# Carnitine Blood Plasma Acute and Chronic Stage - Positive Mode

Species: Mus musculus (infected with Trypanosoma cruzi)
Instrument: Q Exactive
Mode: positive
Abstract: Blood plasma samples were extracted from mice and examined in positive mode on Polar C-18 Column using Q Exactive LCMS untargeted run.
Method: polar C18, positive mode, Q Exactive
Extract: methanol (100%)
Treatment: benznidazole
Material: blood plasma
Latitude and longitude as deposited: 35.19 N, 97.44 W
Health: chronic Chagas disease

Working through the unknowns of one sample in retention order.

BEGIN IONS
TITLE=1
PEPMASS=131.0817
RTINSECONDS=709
72.0813 100 C4H10N+ loss of CHNO2
85.0766 75 C4H9N2+ loss of CH2O2
58.0739 39
75.1004 37
57.0707 36 C4H9+ loss of CH2N2O2
88.0048 35
91.0548 34
59.0610 31 C2H7N2+ loss of C3H4O2
74.0972 30
87.0551 25 C3H7N2O+ loss of C2H4O
END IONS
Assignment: Likely formula C5H10N2O2 ([M+H]+, ion C5H11N2O2+).

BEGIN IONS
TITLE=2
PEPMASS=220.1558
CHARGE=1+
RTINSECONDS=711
179.0926 100
137.0821 94 C6H9N4+ loss of C5H9N
220.1554 53 precursor
178.1091 32 C8H12N5+ loss of C3H6
95.0607 29 C5H7N2+ loss of C6H11N3
109.0764 25 C6H9N2+ loss of C5H9N3
136.0867 24 C7H10N3+ loss of C4H8N2
161.0820 20 C8H9N4+ loss of C3H9N
112.0871 19 C5H10N3+ loss of C6H8N2
110.0716 19 C5H8N3+ loss of C6H10N2
END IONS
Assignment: Best ion formula, uncertain: C11H18N5+.

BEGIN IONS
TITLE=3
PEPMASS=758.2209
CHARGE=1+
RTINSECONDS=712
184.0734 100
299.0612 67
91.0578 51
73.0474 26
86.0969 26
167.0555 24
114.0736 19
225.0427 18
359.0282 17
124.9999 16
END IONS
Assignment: Small ions: 86.0969 C5H12N+. Formula: undetermined. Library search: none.

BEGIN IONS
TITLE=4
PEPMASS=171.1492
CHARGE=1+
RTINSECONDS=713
171.1491 100 precursor
72.0450 85 C3H6NO+ loss of C6H13N
89.0714 77 C3H9N2O+ loss of C6H10
83.0861 21 C6H11+ loss of C3H8N2O
55.0550 16 C4H7+ loss of C5H12N2O
100.1125 16 C6H14N+ loss of C3H5NO
113.1074 7 C6H13N2+ loss of C3H6O
154.1338 7
111.0919 6 C6H11N2+ loss of C3H8O
94.0611 4
END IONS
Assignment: Likely formula C9H18N2O ([M+H]+, ion C9H19N2O+).
Possible structures for C9H18N2O [M+H]+ (probability): 3-Cyclohexyl-1,1-dimethylurea, CN(C)C(=O)NC1CCCCC1: 0.27; not listed: 0.73

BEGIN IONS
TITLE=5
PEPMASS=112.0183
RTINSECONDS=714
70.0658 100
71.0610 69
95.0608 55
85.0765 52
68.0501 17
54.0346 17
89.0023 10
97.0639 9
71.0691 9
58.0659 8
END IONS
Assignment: Formula: undetermined. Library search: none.

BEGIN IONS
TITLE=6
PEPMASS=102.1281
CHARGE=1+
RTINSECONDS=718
102.1281 100 precursor
74.0970 20 C4H12N+ loss of C2H4
58.0659 15 C3H8N+ loss of C3H8
59.0737 7
56.0502 6
59.0611 4
72.0814 4 C4H10N+ loss of C2H6
60.0645 4
87.0683 4
57.0706 2 C4H9+ loss of C2H7N
END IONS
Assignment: Tentatively Triethylamine, CCN(CC)CC (C6H15N, [M+H]+). Class: Organonitrogen compounds.
Possible structures for C6H15N [M+H]+ (probability): Triethylamine, CCN(CC)CC: 0.58; N,N-dimethylbutylamine, CCCCN(C)C: 0.04; hexylamine, CCCCCCN: 0.03; not listed: 0.35

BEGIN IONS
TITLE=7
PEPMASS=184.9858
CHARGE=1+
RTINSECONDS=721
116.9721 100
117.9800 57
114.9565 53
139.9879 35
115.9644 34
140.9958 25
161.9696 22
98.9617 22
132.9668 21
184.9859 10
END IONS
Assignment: Reads as inorganic or metal-containing ion.

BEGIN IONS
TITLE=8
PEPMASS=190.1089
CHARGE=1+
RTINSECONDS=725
190.1091 100 precursor
149.0815 28
108.0560 26 C5H6N3+ loss of C4H6N2
173.0819 11 C9H9N4+ loss of NH3
132.0557 8 C7H6N3+ loss of C2H6N2
148.0868 6 C8H10N3+ loss of CH2N2
107.0608 5 C6H7N2+ loss of C3H5N3
149.0709 4 C6H7N5+•
122.0717 3 C6H8N3+ loss of C3H4N2
85.0288 3
END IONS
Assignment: The ion is C9H12N5+.

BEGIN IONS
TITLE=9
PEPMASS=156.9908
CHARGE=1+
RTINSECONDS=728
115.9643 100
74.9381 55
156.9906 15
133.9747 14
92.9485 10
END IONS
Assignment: Reads as inorganic or metal-containing ion.

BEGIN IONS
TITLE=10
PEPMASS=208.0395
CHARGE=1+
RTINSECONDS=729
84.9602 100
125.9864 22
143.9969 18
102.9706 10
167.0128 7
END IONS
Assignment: Reads as calcium adduct ion (CaC7H10N3O2+).

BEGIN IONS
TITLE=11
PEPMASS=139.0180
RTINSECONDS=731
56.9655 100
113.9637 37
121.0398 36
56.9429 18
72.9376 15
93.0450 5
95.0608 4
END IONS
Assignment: Reads as calcium adduct ion (CaC4H7N2O+).

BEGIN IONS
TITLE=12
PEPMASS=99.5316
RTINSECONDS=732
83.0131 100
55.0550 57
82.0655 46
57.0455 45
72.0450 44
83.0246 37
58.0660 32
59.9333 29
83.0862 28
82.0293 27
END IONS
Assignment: Formula: undetermined. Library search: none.

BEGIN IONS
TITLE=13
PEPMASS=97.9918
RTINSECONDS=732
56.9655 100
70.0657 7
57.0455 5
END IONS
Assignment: Reads as inorganic or metal-containing ion. This scan alone may not settle the call.

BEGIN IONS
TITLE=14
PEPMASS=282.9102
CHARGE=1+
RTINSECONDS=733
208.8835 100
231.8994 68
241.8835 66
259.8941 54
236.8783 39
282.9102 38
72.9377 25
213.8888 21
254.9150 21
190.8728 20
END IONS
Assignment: Reads as inorganic or metal-containing ion.

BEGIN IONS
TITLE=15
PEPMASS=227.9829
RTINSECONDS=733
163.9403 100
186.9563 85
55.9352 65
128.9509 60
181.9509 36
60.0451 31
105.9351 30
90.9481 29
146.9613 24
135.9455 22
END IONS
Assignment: Reads as inorganic or metal-containing ion.

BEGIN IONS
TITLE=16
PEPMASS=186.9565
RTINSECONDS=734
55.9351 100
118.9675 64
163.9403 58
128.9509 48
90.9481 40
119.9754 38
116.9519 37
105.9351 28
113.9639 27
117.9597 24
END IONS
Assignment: Reads as inorganic or metal-containing ion.

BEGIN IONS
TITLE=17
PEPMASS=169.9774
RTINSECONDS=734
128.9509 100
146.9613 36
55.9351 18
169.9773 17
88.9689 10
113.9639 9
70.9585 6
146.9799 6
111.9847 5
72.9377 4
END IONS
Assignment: Reads as inorganic or metal-containing ion.

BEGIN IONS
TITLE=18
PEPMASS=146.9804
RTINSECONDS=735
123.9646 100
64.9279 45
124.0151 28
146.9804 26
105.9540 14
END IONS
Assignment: Reads as inorganic or metal-containing ion. This scan alone may not settle the call.

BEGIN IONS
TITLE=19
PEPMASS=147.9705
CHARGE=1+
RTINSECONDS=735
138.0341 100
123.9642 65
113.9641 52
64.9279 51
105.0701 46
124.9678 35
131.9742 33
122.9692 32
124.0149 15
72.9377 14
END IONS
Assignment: Reads as inorganic or metal-containing ion. This scan alone may not settle the call.

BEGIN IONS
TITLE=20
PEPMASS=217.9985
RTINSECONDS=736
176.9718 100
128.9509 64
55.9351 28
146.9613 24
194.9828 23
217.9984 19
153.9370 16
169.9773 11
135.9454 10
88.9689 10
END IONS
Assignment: Reads as inorganic or metal-containing ion.

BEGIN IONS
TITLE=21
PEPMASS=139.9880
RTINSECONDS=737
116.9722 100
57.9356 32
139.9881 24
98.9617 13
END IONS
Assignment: Reads as inorganic or metal-containing ion.

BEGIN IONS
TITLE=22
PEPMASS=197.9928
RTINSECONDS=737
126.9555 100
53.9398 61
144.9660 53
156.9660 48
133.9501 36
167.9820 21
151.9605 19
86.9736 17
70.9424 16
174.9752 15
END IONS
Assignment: Reads as inorganic or metal-containing ion.

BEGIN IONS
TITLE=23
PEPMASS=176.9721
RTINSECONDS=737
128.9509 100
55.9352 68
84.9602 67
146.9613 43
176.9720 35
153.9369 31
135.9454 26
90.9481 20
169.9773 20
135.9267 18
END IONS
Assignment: Reads as inorganic or metal-containing ion.

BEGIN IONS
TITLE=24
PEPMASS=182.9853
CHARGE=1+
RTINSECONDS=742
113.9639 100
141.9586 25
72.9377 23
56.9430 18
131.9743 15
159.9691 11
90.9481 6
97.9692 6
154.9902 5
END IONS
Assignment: Reads as inorganic or metal-containing ion.

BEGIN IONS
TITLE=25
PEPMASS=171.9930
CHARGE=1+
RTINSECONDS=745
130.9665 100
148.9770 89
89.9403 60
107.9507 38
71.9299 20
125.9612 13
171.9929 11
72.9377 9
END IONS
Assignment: Reads as inorganic or metal-containing ion.

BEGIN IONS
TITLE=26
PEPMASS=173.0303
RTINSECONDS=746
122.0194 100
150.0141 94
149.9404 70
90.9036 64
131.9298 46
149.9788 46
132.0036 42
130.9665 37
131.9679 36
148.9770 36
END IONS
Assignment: Reads as inorganic or metal-containing ion.

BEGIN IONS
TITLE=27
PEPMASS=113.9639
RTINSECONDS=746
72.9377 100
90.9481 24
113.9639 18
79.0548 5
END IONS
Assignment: Reads as iron adduct ion (FeC2H4NO+).

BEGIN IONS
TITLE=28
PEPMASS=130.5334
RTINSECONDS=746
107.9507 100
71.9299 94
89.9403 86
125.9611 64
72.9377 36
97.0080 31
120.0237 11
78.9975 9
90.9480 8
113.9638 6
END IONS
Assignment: Reads as inorganic or metal-containing ion.

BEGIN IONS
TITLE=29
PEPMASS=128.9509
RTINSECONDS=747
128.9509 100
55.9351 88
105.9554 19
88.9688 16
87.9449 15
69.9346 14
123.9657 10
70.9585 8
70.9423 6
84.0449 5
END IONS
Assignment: Reads as inorganic or metal-containing ion.

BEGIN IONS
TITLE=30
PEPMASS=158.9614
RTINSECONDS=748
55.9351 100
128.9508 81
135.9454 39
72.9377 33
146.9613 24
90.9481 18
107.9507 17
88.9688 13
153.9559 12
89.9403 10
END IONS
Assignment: Reads as inorganic or metal-containing ion.

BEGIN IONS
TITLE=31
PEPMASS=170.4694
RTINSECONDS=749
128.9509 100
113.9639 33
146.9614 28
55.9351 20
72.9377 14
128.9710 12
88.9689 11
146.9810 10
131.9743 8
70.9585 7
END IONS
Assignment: Reads as inorganic or metal-containing ion.

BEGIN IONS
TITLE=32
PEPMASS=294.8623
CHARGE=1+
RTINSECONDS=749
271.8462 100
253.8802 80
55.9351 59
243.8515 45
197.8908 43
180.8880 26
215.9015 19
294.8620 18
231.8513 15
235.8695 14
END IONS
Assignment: Reads as inorganic or metal-containing ion.

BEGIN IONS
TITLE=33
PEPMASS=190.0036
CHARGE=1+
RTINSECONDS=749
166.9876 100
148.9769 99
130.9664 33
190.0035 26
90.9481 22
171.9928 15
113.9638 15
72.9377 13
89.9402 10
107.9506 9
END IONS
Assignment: Reads as inorganic or metal-containing ion.

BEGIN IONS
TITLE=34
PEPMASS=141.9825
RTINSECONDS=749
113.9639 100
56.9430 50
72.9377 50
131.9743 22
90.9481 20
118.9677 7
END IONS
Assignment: Reads as inorganic or metal-containing ion.

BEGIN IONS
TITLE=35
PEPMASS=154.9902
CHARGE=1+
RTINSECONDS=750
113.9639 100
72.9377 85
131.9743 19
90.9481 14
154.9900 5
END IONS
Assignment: Reads as inorganic or metal-containing ion.
